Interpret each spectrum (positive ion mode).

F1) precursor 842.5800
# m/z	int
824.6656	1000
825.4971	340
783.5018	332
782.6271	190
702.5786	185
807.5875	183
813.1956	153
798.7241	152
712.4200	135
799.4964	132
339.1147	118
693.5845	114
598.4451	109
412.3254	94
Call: Tentative composition C50H76N5O6+. This ion alone may not settle the call. It comes off at 871 s.

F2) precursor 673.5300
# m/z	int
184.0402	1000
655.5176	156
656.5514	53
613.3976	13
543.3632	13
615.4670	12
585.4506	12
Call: Likely formula C37H73N2O6P ([M+H]+, ion C37H74N2O6P+). Likely class: Sphingolipids. This scan alone may not settle the call. It comes off at 845 s.
Peak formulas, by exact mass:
- 655.5176: C37H72N2O5P+ (H2O lost)
- 184.0402: C11H6NO2+

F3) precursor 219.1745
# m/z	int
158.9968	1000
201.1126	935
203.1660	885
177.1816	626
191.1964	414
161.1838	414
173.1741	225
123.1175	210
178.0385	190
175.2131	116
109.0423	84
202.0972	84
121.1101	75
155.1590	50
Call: Tentative composition C15H23O+. This scan alone may not settle the call. It comes off at 871 s.

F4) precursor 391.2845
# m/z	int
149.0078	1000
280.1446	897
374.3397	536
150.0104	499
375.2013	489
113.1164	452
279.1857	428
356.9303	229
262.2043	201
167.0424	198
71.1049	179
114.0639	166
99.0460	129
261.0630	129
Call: The ion is C24H39O4+. This scan alone may not settle the call. Some main peaks are unassigned, so the spectrum may be mixed. It comes off at 853 s.

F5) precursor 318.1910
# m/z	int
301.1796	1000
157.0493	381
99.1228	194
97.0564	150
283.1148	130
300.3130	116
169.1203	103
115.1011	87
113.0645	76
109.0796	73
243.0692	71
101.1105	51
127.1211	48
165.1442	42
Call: The ion is C15H28NO6+. This scan alone may not settle the call. Some main peaks are unassigned, so the spectrum may be mixed. It comes off at 860 s.

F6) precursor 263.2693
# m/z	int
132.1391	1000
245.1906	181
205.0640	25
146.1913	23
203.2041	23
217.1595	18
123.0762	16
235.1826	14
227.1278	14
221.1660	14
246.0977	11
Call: Tentative composition C14H35N2O2+. This scan alone may not settle the call. It comes off at 864 s.
Peak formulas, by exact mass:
- 132.1391: C7H18NO+

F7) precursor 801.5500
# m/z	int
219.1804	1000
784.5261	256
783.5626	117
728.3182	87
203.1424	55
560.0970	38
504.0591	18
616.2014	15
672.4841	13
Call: Tentative composition C48H73N4O6+. This scan alone may not settle the call. It comes off at 869 s.

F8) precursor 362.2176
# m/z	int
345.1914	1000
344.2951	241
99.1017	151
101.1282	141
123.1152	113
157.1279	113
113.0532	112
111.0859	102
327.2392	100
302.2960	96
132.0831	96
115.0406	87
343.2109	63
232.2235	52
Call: The ion is C17H32NO7+. This scan alone may not settle the call. It comes off at 849 s.

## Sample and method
Species: Homo sapiens
MS platform: LTQ Velos ETD
Preparation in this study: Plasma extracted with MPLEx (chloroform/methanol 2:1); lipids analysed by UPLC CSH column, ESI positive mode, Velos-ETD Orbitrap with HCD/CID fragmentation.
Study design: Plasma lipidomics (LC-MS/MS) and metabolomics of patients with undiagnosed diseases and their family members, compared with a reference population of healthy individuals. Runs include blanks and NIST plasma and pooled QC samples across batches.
Material: blood plasma
Method: LC-MS/MS lipidomics, positive mode
Study: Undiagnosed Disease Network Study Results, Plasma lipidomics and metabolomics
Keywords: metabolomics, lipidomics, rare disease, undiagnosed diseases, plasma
